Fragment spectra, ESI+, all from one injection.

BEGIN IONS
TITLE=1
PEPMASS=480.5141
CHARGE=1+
55.055 4 C4H7+
57.071 12 C4H9+
69.070 4 C5H9+
71.050 1 C4H7O+
71.086 3 C5H11+
74.061 2 C3H8NO+
83.086 2 C6H11+
86.060 1 C4H8NO+
88.076 14 C4H10NO+
95.085 1 C7H11+
97.102 1 C7H13+
100.076 1 C5H10NO+
102.092 9 C5H12NO+
116.107 2 C6H14NO+
308.362 1
480.513 100 C32H66NO+ (precursor)
END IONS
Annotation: Tentatively dotriacontanamide, CCCCCCCCCCCCCCCCCCCCCCCCCCCCCCCC(N)=O or a related isomer (C32H65NO, [M+H]+). (p = 0.54). tR 11.4 min.
Candidates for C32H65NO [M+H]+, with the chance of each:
dotriacontanamide, CCCCCCCCCCCCCCCCCCCCCCCCCCCCCCCC(N)=O, p=54%
not listed, p=46%

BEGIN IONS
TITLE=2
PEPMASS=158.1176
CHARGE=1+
55.055 2
56.050 44 C3H6N+
57.071 13 C4H9+
58.066 3
59.061 14
60.045 2
69.071 23 C5H9+
70.066 16 C4H8N+
72.081 3
74.024 2
86.097 76 C5H12N+
87.056 58
95.086 3
99.056 3
100.076 3
102.055 26 C4H8NO2+
102.091 23 C5H12NO+
112.050 2
112.087 2
112.112 100 C7H14N+
131.060 3
158.117 24 C8H16NO2+ (precursor)
END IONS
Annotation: Likely formula C8H15NO2 ([M+H]+, ion C8H16NO2+). (p = 0.86). tR 11.4 min.
Candidates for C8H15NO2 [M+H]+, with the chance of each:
2-(ethenylamino)-4-methylpentanoic acid, C=CNC(CC(C)C)C(=O)O, p=13%
2-methyl-4-(2-methylpropyl)-1,3-oxazolidin-5-one, CC(C)CC1NC(C)OC1=O, p=4%
not listed, p=83%

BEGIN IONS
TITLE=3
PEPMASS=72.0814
53.039 1
55.019 6
55.055 27 C4H7+
56.050 2 C3H6N+
57.058 13
70.066 2
72.081 100 C4H10N+ (precursor)
END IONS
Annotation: Likely formula C4H9N ([M+H]+, ion C4H10N+). (p = 0.90). tR 11.4 min.
Candidates, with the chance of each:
Pyrrolidine, C1CCNC1 as [M+H]+, p=42%
1-amino-2-methylpropan-2-ol, CC(C)(O)CN as [M+H-H2O]+, p=5%
not listed, p=53%

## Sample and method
Mass spectrometer: Q Exactive Plus
State: OK
Material: backyard soil
Extract: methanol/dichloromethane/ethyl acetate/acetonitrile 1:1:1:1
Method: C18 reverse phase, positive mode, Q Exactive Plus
Setting: city: Oklahoma City
Project: Universtiy of Oklahoma USA soils 2019
